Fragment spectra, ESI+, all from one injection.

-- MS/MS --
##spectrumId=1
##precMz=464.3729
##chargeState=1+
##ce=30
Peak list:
57.070 | 4 = C4H9+
74.096 | 100 = C4H12N+
92.010 | 1
149.023 | 3
Annotation: Ion formula probably C28H50NO4+. Retention 964 s.

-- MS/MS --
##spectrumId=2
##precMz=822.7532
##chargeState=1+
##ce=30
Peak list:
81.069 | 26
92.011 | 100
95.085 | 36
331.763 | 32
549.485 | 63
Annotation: Composition C51H100NO6+; not identified further. Retention 943 s.

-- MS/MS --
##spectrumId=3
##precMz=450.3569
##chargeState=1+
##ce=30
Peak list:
57.070 | 1
60.081 | 100 = C3H10N+
71.085 | 2
92.008 | 1
149.023 | 11 = C8H5O3+
196.767 | 1
311.166 | 1
325.362 | 1
Annotation: Ion formula probably C27H48NO4+. A better scan would help confirm this. Retention 960 s.

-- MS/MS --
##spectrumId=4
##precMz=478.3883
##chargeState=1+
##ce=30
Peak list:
71.085 | 3
88.075 | 1
88.112 | 100 = C5H14N+
149.023 | 1
Annotation: Ion formula probably C29H52NO4+. Retention 958 s.

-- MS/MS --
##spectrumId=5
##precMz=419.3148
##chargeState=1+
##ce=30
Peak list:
57.070 | 45 = C4H9+
71.085 | 94 = C5H11+
75.933 | 7
85.101 | 64 = C6H13+
86.023 | 7
92.010 | 10
149.023 | 100 = C8H5O3+
256.841 | 9
276.801 | 9
290.142 | 8
356.031 | 9
Annotation: Likely formula C26H42O4 ([M+H]+, ion C26H43O4+). Class: Benzene and substituted derivatives. Retention 958 s.
Structure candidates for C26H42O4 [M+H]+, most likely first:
- Diisononyl phthalate, CC(C)CCCCCCOC(=O)c1ccccc1C(=O)OCCCCCCC(C)C 0.30
- Bis(3,5,5-trimethylhexyl) phthalate, CC(CCOC(=O)c1ccccc1C(=O)OCCC(C)CC(C)(C)C)CC(C)(C)C 0.05
- bis(2,4-dimethylheptyl) benzene-1,2-dicarboxylate, CCCC(C)CC(C)COC(=O)c1ccccc1C(=O)OCC(C)CC(C)CCC 0.03
- something else 0.62

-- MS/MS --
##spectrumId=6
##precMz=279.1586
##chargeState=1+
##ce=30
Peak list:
57.070 | 5 = C4H9+
71.085 | 5 = C5H11+
149.023 | 100 = C8H5O3+
167.034 | 3
Annotation: Tentatively MEHP, CCCCC(CC)COC(=O)c1ccccc1C(=O)O (C16H22O4, [M+H]+). Class: Benzene and substituted derivatives. Retention 953 s.
Structure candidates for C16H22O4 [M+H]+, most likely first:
- MEHP, CCCCC(CC)COC(=O)c1ccccc1C(=O)O 0.66
- Octyl hydrogen phthalate, CCCCCCCCOC(=O)c1ccccc1C(=O)O 0.04
- something else 0.30

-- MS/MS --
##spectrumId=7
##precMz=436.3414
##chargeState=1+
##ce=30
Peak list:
57.070 | 11 = C4H9+
71.085 | 16 = C5H11+
92.010 | 1
149.023 | 100 = C8H5O3+
167.033 | 14 = C8H7O4+
191.070 | 1
209.080 | 1
Annotation: Likely formula C26H42O4 ([M+NH4]+, ion C26H46NO4+). Retention 959 s.
Structure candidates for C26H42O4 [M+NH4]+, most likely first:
- Dinonyl phthalate, CCCCCCCCCOC(=O)c1ccccc1C(=O)OCCCCCCCCC 0.11
- Octyl decyl phthalate, CCCCCCCCCCOC(=O)c1ccccc1C(=O)OCCCCCCCC 0.05
- 1-O-heptyl 2-O-undecyl benzene-1,2-dicarboxylate, CCCCCCCCCCCOC(=O)c1ccccc1C(=O)OCCCCCCC 0.04
- bis(2-ethylheptyl) benzene-1,2-dicarboxylate, CCCCCC(CC)COC(=O)c1ccccc1C(=O)OCC(CC)CCCCC 0.03
- something else 0.77

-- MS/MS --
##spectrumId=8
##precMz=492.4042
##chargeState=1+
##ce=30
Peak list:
60.081 | 1
85.101 | 8 = C6H13+
102.128 | 100
Annotation: Ion formula probably C30H54NO4+. Retention 952 s.

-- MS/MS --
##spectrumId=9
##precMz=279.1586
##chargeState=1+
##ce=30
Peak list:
57.070 | 5 = C4H9+
71.085 | 5 = C5H11+
149.023 | 100 = C8H5O3+
167.033 | 4
Annotation: Tentatively MEHP, CCCCC(CC)COC(=O)c1ccccc1C(=O)O (C16H22O4, [M+H]+). Class: Benzene and substituted derivatives. Retention 947 s.
Structure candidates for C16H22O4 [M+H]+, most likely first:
- MEHP, CCCCC(CC)COC(=O)c1ccccc1C(=O)O 0.66
- Octyl hydrogen phthalate, CCCCCCCCOC(=O)c1ccccc1C(=O)O 0.04
- something else 0.30

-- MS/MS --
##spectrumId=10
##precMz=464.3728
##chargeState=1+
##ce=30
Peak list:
57.070 | 4 = C4H9+
71.085 | 1
74.096 | 100 = C4H12N+
149.023 | 4 = C8H5O3+
Annotation: Ion formula probably C28H50NO4+. Retention 951 s.

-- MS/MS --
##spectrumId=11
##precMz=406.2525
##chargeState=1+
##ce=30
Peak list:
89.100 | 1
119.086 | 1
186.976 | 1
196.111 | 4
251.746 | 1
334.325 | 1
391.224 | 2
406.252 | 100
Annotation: Composition C30H32N+; not identified further. A better scan would help confirm this. Retention 948 s.

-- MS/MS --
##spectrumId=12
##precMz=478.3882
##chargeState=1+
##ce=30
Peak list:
71.085 | 3
88.075 | 1
88.112 | 100 = C5H14N+
149.023 | 1
Annotation: Ion formula probably C29H52NO4+. Retention 945 s.

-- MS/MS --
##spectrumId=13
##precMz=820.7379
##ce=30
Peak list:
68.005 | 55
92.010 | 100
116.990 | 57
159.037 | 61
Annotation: Composition C51H98NO6+; not identified further. A better scan would help confirm this. Some main peaks are unassigned, so the spectrum may be mixed. Retention 955 s.

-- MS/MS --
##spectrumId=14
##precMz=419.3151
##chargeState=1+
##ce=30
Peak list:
57.070 | 46 = C4H9+
71.085 | 88 = C5H11+
76.019 | 8
85.101 | 40 = C6H13+
92.009 | 9
149.023 | 100 = C8H5O3+
229.143 | 10 = C12H21O4+
346.959 | 9
354.850 | 10
Annotation: Likely formula C26H42O4 ([M+H]+, ion C26H43O4+). Class: Benzene and substituted derivatives. Retention 951 s.
Structure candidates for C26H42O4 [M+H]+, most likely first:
- Diisononyl phthalate, CC(C)CCCCCCOC(=O)c1ccccc1C(=O)OCCCCCCC(C)C 0.30
- Bis(3,5,5-trimethylhexyl) phthalate, CC(CCOC(=O)c1ccccc1C(=O)OCCC(C)CC(C)(C)C)CC(C)(C)C 0.05
- bis(2,4-dimethylheptyl) benzene-1,2-dicarboxylate, CCCC(C)CC(C)COC(=O)c1ccccc1C(=O)OCC(C)CC(C)CCC 0.03
- something else 0.62

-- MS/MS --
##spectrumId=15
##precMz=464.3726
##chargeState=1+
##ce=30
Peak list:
57.070 | 5 = C4H9+
71.085 | 1
74.096 | 100 = C4H12N+
149.023 | 4 = C8H5O3+
Annotation: Ion formula probably C28H50NO4+. Retention 958 s.

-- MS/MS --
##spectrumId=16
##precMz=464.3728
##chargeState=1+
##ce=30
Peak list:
57.070 | 3
74.096 | 100 = C4H12N+
149.023 | 4
Annotation: Ion formula probably C28H50NO4+. Retention 944 s.

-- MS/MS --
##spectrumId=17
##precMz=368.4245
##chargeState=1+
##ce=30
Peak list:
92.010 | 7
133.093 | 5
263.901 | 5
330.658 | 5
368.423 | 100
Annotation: Ion formula probably C25H54N+. Retention 959 s.

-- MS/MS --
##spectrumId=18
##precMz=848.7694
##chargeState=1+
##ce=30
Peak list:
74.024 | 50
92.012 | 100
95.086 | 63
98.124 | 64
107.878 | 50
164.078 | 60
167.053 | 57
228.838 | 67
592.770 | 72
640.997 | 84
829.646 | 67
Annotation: Composition C53H102NO6+; not identified further. A better scan would help confirm this. Some main peaks are unassigned, so the spectrum may be mixed. Retention 955 s.

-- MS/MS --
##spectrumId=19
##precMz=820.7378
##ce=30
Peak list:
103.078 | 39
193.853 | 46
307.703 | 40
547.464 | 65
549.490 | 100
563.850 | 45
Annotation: Ion formula probably C51H98NO6+. Some main peaks are unassigned, so the spectrum may be mixed. Retention 947 s.

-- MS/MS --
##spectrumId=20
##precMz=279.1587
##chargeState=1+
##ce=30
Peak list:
57.070 | 5 = C4H9+
71.086 | 5 = C5H11+
149.023 | 100 = C8H5O3+
167.034 | 4
Annotation: Tentatively MEHP, CCCCC(CC)COC(=O)c1ccccc1C(=O)O (C16H22O4, [M+H]+). Class: Benzene and substituted derivatives. Retention 959 s.
Structure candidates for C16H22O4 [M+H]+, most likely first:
- MEHP, CCCCC(CC)COC(=O)c1ccccc1C(=O)O 0.66
- Octyl hydrogen phthalate, CCCCCCCCOC(=O)c1ccccc1C(=O)O 0.04
- something else 0.30

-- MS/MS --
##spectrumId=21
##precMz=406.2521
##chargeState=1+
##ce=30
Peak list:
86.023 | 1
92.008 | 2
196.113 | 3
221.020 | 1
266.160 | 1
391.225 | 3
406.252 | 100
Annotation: Composition C30H32N+; not identified further. A better scan would help confirm this. Retention 954 s.

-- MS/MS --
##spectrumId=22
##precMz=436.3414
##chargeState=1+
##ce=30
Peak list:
57.070 | 9 = C4H9+
71.085 | 16 = C5H11+
92.011 | 1
103.985 | 1
149.023 | 100 = C8H5O3+
167.034 | 13 = C8H7O4+
Annotation: Likely formula C26H42O4 ([M+NH4]+, ion C26H46NO4+). Class: Benzene and substituted derivatives. Retention 953 s.
Structure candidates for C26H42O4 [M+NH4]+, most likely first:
- Dinonyl phthalate, CCCCCCCCCOC(=O)c1ccccc1C(=O)OCCCCCCCCC 0.11
- Octyl decyl phthalate, CCCCCCCCCCOC(=O)c1ccccc1C(=O)OCCCCCCCC 0.05
- 1-O-heptyl 2-O-undecyl benzene-1,2-dicarboxylate, CCCCCCCCCCCOC(=O)c1ccccc1C(=O)OCCCCCCC 0.04
- bis(2-ethylheptyl) benzene-1,2-dicarboxylate, CCCCCC(CC)COC(=O)c1ccccc1C(=O)OCC(CC)CCCCC 0.03
- something else 0.77

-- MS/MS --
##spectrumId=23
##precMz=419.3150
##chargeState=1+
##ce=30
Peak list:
57.070 | 62 = C4H9+
71.085 | 100 = C5H11+
73.960 | 11
85.101 | 53 = C6H13+
149.023 | 85 = C8H5O3+
Annotation: Likely formula C26H42O4 ([M+H]+, ion C26H43O4+). Class: Benzene and substituted derivatives. Retention 944 s.
Structure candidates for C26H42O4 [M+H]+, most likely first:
- Diisononyl phthalate, CC(C)CCCCCCOC(=O)c1ccccc1C(=O)OCCCCCCC(C)C 0.30
- Bis(3,5,5-trimethylhexyl) phthalate, CC(CCOC(=O)c1ccccc1C(=O)OCCC(C)CC(C)(C)C)CC(C)(C)C 0.05
- bis(2,4-dimethylheptyl) benzene-1,2-dicarboxylate, CCCC(C)CC(C)COC(=O)c1ccccc1C(=O)OCC(C)CC(C)CCC 0.03
- something else 0.62

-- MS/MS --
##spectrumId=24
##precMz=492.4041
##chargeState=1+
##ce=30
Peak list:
60.081 | 2
85.101 | 9 = C6H13+
102.128 | 100
Annotation: Ion formula probably C30H54NO4+. Retention 945 s.

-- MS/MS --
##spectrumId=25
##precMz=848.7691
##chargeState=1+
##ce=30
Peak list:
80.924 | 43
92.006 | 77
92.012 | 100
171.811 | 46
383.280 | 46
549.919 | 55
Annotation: Ion formula probably C53H102NO6+. Some main peaks are unassigned, so the spectrum may be mixed. Retention 947 s.

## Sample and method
Sample origin: Mus musculus
MS platform: Thermo Q Exactive Orbitrap
Genotype: wild type
Material: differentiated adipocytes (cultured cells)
Treatment: odd-chain fatty acid mix (FA 15:0, FA 17:0)
Time: 96 h
Dose: 100 uM
Strain: 3T3-L1
Project: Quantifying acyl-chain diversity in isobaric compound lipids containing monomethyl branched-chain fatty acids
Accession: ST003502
